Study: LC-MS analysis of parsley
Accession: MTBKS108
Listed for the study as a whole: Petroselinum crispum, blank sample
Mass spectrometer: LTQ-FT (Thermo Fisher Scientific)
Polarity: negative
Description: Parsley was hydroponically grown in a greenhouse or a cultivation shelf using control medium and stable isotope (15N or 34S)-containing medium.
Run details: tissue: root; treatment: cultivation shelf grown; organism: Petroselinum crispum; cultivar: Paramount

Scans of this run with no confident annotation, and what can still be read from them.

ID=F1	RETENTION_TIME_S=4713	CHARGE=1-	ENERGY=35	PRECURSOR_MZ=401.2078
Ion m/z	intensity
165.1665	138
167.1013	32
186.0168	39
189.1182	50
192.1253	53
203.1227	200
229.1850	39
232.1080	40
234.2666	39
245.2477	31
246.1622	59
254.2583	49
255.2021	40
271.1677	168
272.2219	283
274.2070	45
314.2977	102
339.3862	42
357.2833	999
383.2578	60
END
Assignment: Best ion formula, uncertain: C22H29N2O5-. Some main peaks are unassigned, so the spectrum may be mixed.

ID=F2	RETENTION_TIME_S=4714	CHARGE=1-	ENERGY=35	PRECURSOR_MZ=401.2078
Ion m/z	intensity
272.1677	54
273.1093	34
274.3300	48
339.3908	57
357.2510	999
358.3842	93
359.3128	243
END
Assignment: Composition C22H29N2O5-; not identified further. A better scan would help confirm this. Some main peaks are unassigned, so the spectrum may be mixed.

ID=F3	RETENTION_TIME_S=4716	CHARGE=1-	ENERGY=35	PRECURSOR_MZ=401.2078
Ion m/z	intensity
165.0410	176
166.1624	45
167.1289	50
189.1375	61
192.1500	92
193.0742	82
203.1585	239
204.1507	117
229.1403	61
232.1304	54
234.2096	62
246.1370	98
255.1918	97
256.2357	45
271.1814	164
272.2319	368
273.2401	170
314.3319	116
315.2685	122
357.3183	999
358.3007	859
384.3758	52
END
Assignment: Best ion formula, uncertain: C22H29N2O5-. Some main peaks are unassigned, so the spectrum may be mixed.

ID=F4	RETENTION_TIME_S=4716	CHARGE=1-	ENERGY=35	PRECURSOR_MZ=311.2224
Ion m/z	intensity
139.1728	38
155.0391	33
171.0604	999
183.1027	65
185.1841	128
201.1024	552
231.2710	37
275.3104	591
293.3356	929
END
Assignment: Best ion formula, uncertain: C18H31O4-. Some main peaks are unassigned, so the spectrum may be mixed.

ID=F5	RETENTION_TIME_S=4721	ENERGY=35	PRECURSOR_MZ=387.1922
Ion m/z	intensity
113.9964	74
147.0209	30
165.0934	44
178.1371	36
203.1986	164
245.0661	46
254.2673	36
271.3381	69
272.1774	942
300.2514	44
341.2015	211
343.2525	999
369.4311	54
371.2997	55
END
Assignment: Best ion formula, uncertain: C21H27N2O5-. Some main peaks are unassigned, so the spectrum may be mixed.

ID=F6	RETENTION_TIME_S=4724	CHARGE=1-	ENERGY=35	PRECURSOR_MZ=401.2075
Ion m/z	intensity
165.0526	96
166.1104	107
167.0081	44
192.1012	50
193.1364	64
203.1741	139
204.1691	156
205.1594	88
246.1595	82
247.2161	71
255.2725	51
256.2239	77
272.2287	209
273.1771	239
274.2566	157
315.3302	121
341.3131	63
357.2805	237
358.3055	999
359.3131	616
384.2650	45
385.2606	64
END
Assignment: Composition C22H29N2O5-; not identified further. A better scan would help confirm this. Some main peaks are unassigned, so the spectrum may be mixed.

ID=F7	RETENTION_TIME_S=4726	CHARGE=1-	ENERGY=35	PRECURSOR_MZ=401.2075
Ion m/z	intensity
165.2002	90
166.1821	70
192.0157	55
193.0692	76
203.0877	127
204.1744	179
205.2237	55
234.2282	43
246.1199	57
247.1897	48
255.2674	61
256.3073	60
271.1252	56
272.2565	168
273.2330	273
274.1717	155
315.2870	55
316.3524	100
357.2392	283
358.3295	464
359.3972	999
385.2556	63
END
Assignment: Composition C22H29N2O5-; not identified further. A better scan would help confirm this. Some main peaks are unassigned, so the spectrum may be mixed.

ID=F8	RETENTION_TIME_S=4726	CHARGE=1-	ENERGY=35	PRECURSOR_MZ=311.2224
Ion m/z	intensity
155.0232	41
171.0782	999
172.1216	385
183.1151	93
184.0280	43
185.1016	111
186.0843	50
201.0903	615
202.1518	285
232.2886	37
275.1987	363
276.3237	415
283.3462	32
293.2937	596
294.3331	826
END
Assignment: Best ion formula, uncertain: C18H31O4-. Some main peaks are unassigned, so the spectrum may be mixed.

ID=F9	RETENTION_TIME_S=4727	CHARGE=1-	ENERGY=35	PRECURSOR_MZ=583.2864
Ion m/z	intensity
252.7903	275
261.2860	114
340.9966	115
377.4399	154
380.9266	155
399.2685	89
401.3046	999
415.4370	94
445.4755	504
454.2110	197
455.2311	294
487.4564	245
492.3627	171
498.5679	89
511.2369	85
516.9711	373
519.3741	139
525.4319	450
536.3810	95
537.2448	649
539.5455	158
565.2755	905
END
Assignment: Neutral losses: H2O to 565.2755, C2H6O to 537.2448. Formula candidates: C28H43N2O11- (score 0.63, explains 36%). If right, neutral C28H44N2O11, [M-H]-. If C28H43N2O11-: assigned ions: 565.2755 C28H41N2O10-, 537.2448 C26H37N2O10-, 401.3046 C26H41O3-. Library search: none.

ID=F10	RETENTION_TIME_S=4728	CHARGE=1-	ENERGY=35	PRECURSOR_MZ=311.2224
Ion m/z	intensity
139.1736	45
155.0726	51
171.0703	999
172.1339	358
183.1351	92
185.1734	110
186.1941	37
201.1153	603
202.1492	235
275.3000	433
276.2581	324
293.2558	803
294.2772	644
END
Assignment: Best ion formula, uncertain: C18H31O4-. Some main peaks are unassigned, so the spectrum may be mixed.

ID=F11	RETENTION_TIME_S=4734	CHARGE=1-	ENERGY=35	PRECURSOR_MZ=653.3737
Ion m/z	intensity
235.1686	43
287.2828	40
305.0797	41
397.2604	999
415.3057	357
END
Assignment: Best ion formula, uncertain: C31H57O14-.
Annotated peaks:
- 415.3057 = C23H43O6-
- 397.2604 = C22H37O6-

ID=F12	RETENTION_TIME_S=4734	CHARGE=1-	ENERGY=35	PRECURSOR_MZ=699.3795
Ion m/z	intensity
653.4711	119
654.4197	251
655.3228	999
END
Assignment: Best ion formula, uncertain: C32H59O16-. This ion alone may not settle the call.

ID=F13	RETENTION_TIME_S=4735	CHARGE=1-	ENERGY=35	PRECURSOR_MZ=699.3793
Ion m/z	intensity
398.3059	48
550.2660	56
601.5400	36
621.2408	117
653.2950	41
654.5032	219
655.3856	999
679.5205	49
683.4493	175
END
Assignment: Best ion formula, uncertain: C32H59O16-. This ion alone may not settle the call.

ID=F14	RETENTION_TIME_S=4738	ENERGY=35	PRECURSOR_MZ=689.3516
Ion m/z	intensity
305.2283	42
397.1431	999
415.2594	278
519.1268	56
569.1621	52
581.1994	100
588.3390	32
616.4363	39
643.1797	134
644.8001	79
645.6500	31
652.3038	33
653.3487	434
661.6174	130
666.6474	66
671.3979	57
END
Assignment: Best ion formula, uncertain: C31H58ClO14-. This ion alone may not settle the call. Some main peaks are unassigned, so the spectrum may be mixed.

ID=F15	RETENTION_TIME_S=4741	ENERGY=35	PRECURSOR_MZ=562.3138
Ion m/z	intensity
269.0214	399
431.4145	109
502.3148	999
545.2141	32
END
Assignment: Formula candidates: C29H44N3O8- (score 0.10, explains 44%). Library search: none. The spectrum may be mixed.

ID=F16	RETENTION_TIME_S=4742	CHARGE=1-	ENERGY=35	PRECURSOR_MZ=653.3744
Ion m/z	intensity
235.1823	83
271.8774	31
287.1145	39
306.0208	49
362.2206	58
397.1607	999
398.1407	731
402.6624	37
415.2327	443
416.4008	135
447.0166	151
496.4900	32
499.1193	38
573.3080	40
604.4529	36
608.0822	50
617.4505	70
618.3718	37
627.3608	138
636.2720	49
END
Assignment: Best ion formula, uncertain: C31H57O14-. A better scan would help confirm this.

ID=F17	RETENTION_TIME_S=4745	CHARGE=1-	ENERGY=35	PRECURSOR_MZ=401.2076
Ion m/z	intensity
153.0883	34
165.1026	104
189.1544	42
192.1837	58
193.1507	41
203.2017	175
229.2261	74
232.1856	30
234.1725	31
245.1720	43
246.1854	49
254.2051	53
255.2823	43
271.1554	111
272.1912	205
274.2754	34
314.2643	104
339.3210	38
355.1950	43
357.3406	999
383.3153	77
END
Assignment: Composition C22H29N2O5-; not identified further. A better scan would help confirm this. Some main peaks are unassigned, so the spectrum may be mixed.

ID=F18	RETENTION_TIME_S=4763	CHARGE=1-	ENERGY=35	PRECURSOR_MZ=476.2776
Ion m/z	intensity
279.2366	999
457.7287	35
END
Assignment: Best ion formula, uncertain: C23H43NO7P-.

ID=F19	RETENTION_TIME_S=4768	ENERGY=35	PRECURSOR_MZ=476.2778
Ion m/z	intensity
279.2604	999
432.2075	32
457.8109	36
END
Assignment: Best ion formula, uncertain: C23H43NO7P-.

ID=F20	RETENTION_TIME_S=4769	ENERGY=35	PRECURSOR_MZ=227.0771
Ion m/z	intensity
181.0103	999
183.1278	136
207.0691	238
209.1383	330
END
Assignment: Best ion formula, uncertain: C7H15O8-. This ion alone may not settle the call. Some main peaks are unassigned, so the spectrum may be mixed.

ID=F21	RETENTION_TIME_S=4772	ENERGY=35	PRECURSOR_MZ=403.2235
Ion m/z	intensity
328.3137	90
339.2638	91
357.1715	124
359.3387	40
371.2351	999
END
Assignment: Best ion formula, uncertain: C22H31N2O5-.

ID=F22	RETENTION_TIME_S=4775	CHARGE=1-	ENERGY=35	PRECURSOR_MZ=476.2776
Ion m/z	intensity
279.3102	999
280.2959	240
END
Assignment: Best ion formula, uncertain: C23H43NO7P-. Some main peaks are unassigned, so the spectrum may be mixed.
